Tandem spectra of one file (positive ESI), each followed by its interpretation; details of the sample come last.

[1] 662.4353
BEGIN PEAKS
67.054; 37 C5H7+,
69.070; 33 C5H9+,
73.029; 38 C3H5O2+,
81.070; 84 C6H9+,
83.086; 30 C6H11+,
95.085; 100 C7H11+,
97.101; 29 C7H13+,
109.101; 41 C8H13+,
439.198; 29,
495.261; 34
END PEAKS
Best ion formula, uncertain: C34H65NO9P+. Eluted at 883 s.

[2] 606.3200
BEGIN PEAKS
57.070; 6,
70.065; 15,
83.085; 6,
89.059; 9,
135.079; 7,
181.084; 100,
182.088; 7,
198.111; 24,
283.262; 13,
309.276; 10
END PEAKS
Low-mass fragments fit 89.059 C4H9O2+, 83.085 C6H11+, 70.065 C4H8N+. Possible markers: 70.065 (proline immonium). Eluted at 884 s.

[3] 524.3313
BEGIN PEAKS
60.081; 8 C3H10N+,
81.070; 2,
86.096; 26 C5H12N+,
92.038; 4,
104.107; 100 C5H14NO+,
105.110; 4,
124.999; 8 C2H6O4P+,
184.072; 94 C5H15NO4P+,
185.076; 4,
227.800; 2
END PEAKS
Likely formula C25H50NO8P ([M+H]+, ion C25H51NO8P+). Class: Glycerophospholipids. Estimated probability 0.98. Eluted at 891 s.

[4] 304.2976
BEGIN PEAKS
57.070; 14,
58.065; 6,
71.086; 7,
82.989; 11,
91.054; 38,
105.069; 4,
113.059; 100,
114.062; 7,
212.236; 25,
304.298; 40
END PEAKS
The ion is C21H38N+. Eluted at 893 s.

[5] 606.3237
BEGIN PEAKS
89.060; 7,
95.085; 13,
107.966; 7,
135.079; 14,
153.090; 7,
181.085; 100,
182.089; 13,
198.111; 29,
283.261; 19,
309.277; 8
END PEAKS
Low-mass fragments fit 95.085 C7H11+, 89.060 C4H9O2+. Eluted at 894 s.

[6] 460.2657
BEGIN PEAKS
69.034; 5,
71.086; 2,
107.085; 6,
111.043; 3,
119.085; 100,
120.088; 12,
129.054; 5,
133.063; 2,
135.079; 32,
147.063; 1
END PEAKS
Low-mass fragments fit 135.079 C9H11O+, 129.054 C6H9O3+, 119.085 C9H11+, 107.085 C8H11+. Eluted at 907 s.

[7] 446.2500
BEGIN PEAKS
129.054; 11 C6H9O3+,
135.079; 100 C9H11O+,
147.064; 9 C6H11O4+,
149.022; 75 C8H5O3+,
281.134; 10,
322.136; 7,
408.236; 6 C22H34NO6+ loss of C3H2
END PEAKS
Likely formula C25H32O6 ([M+NH4]+, ion C25H36NO6+). This scan alone may not settle the call. Estimated probability 0.84. Eluted at 907 s.
Possible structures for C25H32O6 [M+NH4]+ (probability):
- Cc1ccc(C2OC(C(O)CO)C3OC(c4ccc(C)c(C)c4)OC(C)C3O2)cc1C 12%
- Cc1ccc(C2OC3COC(c4ccc(C(C)C)cc4)OC3C(C(O)CO)O2)cc1C 8%
- Cc1ccc(C2OCC3OC(c4ccc(C(C)C)cc4)OC(C(O)CO)C3O2)cc1C 5%
- something else 75%

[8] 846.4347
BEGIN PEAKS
69.034; 5 C4H5O+,
83.049; 2,
107.085; 5 C8H11+,
111.043; 3,
119.085; 100 C9H11+,
120.088; 11,
129.054; 5 C6H9O3+,
135.079; 38 C9H11O+,
136.083; 4,
147.064; 3
END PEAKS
Best ion formula, uncertain: C48H64NO12+. Another ion of the same compound would help confirm this. Estimated probability 0.71. Eluted at 910 s.

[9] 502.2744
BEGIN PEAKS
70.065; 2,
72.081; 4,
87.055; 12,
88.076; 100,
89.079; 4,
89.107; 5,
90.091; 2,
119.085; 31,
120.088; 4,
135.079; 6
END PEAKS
Low-mass fragments fit 119.085 C9H11+, 88.076 C4H10NO+, 87.055 C3H7N2O+. Eluted at 913 s.

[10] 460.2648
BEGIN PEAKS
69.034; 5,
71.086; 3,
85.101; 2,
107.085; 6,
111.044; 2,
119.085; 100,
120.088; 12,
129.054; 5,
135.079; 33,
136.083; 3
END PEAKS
Low-mass fragments fit 135.079 C9H11O+, 119.085 C9H11+, 107.085 C8H11+. Eluted at 916 s.

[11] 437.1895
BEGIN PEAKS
57.070; 7 C4H9+,
71.086; 4 C5H11+,
95.015; 4,
98.984; 5,
101.059; 6 C5H9O2+,
119.085; 3 C9H11+,
149.022; 14 C8H5O3+,
303.116; 5,
381.094; 4,
437.190; 100 precursor
END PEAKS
Best ion formula, uncertain: C24H30NaO6+. This scan alone may not settle the call. Estimated probability 0.71. Eluted at 917 s.
Possible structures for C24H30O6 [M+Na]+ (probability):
- CCc1ccc(C2OC3COC(c4ccc(CC)cc4)OC3C(C(O)CO)O2)cc1 8%
- Dimethyldibenzylidene sorbitol, Cc1ccc(C2OC3COC(c4ccc(C)c(C)c4)OC3C(C(O)CO)O2)cc1C 3%
- something else 89%

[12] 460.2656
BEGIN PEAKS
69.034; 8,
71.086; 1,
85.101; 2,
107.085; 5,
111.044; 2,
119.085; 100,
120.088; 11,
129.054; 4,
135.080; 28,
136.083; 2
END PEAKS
Tentative formulas, best first: C26H38NO6+ (80% of fragment height). Under C26H38NO6+: fragments: 135.080 C9H11O+, 119.085 C9H11+, 107.085 C8H11+, 69.034 C4H5O+. Eluted at 919 s.

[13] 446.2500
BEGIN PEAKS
57.070; 51 C4H9+,
71.086; 65 C5H11+,
82.989; 21,
85.101; 54 C6H13+,
91.057; 11,
107.966; 12,
119.085; 100 C9H11+,
120.088; 10,
135.079; 47 C9H11O+,
149.022; 44 C8H5O3+
END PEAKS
Likely formula C25H32O6 ([M+NH4]+, ion C25H36NO6+). This scan alone may not settle the call. Estimated probability 0.81. Eluted at 919 s.
Possible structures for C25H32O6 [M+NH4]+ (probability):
- Cc1ccc(C2OC(C(O)CO)C3OC(c4ccc(C)c(C)c4)OC(C)C3O2)cc1C 11%
- Cc1ccc(C2OC3COC(c4ccc(C(C)C)cc4)OC3C(C(O)CO)O2)cc1C 7%
- Cc1ccc(C2OCC3OC(c4ccc(C(C)C)cc4)OC(C(O)CO)C3O2)cc1C 4%
- something else 78%

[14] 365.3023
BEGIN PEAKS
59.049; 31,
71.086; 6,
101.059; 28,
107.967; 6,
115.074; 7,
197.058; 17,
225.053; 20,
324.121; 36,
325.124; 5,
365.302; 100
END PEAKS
Best ion formula, uncertain: C23H41O3+. Eluted at 934 s.

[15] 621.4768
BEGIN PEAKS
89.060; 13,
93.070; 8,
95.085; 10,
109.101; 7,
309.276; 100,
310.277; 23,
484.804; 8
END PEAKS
Low-mass fragments fit 109.101 C8H13+, 95.085 C7H11+, 93.070 C7H9+, 89.060 C4H9O2+. Eluted at 947 s.

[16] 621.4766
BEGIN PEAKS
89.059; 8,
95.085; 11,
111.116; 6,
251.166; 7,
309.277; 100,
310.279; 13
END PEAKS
Low-mass fragments fit 111.116 C8H15+, 95.085 C7H11+, 89.059 C4H9O2+. Eluted at 951 s.

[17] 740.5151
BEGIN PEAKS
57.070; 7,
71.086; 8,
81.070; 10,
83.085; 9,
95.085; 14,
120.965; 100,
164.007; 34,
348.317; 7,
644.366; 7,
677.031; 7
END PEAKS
The ion is C39H76NNaO8P+. Much of the strong signal is not assigned to this ion. Eluted at 954 s.

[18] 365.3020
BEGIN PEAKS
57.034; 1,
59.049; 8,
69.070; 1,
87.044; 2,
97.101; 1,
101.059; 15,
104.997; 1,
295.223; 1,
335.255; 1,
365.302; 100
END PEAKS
Tentative formulas, best first: C23H41O3+ (59% of fragment height). The first would be C23H40O3 as [M+H]+. Under C23H41O3+: assigned ions: 101.059 C5H9O2+, 97.101 C7H13+, 87.044 C4H7O2+, 69.070 C5H9+, 59.049 C3H7O+, 57.034 C3H5O+. Eluted at 958 s.

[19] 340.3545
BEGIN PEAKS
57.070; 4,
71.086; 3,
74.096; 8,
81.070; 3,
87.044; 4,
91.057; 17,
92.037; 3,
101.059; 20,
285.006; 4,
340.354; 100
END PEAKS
Best ion formula, uncertain: C22H46NO+. Another ion of the same compound would help confirm this. Eluted at 966 s.

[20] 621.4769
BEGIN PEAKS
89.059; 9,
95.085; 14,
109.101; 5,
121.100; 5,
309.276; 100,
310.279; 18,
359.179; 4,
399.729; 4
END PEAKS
Low-mass fragments fit 95.085 C7H11+, 89.059 C4H9O2+. Eluted at 970 s.

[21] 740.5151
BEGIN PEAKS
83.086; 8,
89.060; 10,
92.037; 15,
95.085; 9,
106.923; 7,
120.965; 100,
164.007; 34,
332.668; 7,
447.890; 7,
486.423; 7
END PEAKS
The ion is C39H76NNaO8P+. Another ion of the same compound would help confirm this. Much of the strong signal is not assigned to this ion. Eluted at 975 s.

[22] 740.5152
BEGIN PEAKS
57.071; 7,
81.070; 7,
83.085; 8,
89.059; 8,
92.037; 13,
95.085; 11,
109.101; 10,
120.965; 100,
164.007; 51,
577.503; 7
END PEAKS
The ion is C39H76NNaO8P+. Much of the strong signal is not assigned to this ion. Eluted at 977 s.

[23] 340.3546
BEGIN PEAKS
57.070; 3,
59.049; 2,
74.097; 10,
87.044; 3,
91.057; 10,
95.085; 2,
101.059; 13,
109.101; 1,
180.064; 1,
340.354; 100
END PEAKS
Likely formula C22H45NO ([M+H]+, ion C22H46NO+). Eluted at 979 s.

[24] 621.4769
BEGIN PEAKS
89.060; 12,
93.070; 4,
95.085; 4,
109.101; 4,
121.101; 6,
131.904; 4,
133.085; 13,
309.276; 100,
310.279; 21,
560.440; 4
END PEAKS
Low-mass fragments fit 133.085 C6H13O3+, 121.101 C9H13+, 89.060 C4H9O2+. Eluted at 981 s.

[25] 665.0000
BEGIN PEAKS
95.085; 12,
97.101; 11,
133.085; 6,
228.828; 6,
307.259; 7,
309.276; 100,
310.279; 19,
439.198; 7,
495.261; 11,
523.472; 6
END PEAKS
Low-mass fragments fit 97.101 C7H13+, 95.085 C7H11+. Eluted at 981 s.

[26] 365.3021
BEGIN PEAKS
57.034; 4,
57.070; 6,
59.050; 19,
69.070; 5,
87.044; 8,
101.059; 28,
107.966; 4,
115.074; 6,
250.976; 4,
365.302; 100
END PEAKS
Low-mass fragments fit 101.059 C5H9O2+, 87.044 C4H7O2+, 57.034 C3H5O+. Eluted at 981 s.

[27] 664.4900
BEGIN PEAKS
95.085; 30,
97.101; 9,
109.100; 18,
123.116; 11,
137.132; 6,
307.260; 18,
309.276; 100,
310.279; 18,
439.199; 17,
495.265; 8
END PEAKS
Low-mass fragments fit 137.132 C10H17+, 123.116 C9H15+, 109.100 C8H13+, 97.101 C7H13+, 95.085 C7H11+. Tentative formulas, best first: C42H66NO5+ (65% of fragment height). Eluted at 984 s.

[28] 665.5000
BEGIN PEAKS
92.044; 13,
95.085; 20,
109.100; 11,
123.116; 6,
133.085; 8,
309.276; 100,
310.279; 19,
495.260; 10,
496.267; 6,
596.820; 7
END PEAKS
Low-mass fragments fit 109.100 C8H13+, 95.085 C7H11+. Eluted at 988 s.

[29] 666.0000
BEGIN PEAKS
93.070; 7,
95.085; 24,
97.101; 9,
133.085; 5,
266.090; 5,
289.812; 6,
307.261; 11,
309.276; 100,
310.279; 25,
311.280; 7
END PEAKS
Low-mass fragments fit 133.085 C6H13O3+, 97.101 C7H13+, 95.085 C7H11+, 93.070 C7H9+. Eluted at 989 s.

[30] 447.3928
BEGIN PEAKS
57.070; 98 C4H9+,
58.074; 4,
71.086; 100 C5H11+,
72.089; 6,
82.989; 69 H4O3P+,
85.101; 76 C6H13+,
86.104; 4,
91.056; 3,
129.078; 3,
149.022; 32
END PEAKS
Likely formula C26H55O3P ([M+H]+, ion C26H56O3P+). Estimated probability 0.88. Eluted at 990 s.
Possible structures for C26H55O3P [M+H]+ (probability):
- ditridecyl hydrogen phosphite, CCCCCCCCCCCCCOP(O)OCCCCCCCCCCCCC 30%
- bis(11-methyldodecyl) hydrogen phosphite, CC(C)CCCCCCCCCCOP(O)OCCCCCCCCCCC(C)C 7%
- octyl bis(3,5,5-trimethylhexyl) phosphite, CCCCCCCCOP(OCCC(C)CC(C)(C)C)OCCC(C)CC(C)(C)C 4%
- decyl dioctyl phosphite, CCCCCCCCCCOP(OCCCCCCCC)OCCCCCCCC 4%
- CC(C)CCCCCCCOP(OCCCCCC(C)C)OCCCCCC(C)C (in silico) 3%
- something else 52%

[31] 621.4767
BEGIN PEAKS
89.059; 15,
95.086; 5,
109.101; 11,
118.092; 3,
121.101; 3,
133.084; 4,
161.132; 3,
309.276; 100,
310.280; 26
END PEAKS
Low-mass fragments fit 109.101 C8H13+, 89.059 C4H9O2+. Eluted at 992 s.

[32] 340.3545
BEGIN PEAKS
57.070; 5 C4H9+,
74.097; 10 C4H12N+,
81.070; 1 C6H9+,
91.057; 7,
95.016; 1,
95.085; 2 C7H11+,
101.059; 1,
109.100; 1 C8H13+,
285.006; 1,
340.354; 100 precursor
END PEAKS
Likely formula C22H45NO ([M+H]+, ion C22H46NO+). Estimated probability 0.87. Eluted at 993 s.

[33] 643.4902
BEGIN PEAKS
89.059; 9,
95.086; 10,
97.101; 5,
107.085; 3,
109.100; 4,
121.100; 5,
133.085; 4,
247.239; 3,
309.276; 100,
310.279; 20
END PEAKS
Low-mass fragments fit 95.086 C7H11+, 89.059 C4H9O2+. Tentative formulas, best first: C40H67O6+ (72% of fragment height). Eluted at 994 s.

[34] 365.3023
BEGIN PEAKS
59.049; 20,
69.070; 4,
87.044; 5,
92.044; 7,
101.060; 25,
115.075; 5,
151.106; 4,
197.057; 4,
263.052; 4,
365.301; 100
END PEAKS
Tentative formulas, best first: C23H41O3+ (56% of fragment height). Under C23H41O3+: assigned ions: 115.075 C6H11O2+, 101.060 C5H9O2+, 87.044 C4H7O2+, 69.070 C5H9+, 59.049 C3H7O+. Eluted at 994 s.

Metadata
Source: Theonella swinhoei
Instrument: Q Exactive
Run details: strain: yellow chemotype; material: whole sponge extract
Title: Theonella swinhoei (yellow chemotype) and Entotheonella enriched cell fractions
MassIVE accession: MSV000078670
